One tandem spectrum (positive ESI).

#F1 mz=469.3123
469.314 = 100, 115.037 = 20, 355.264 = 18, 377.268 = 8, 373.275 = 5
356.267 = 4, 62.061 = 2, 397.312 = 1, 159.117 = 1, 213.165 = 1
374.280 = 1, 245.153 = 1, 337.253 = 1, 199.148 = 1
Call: Low-mass fragments fit 159.117 C12H15+, 62.061 C2H8NO+. Retention 5.1 min.
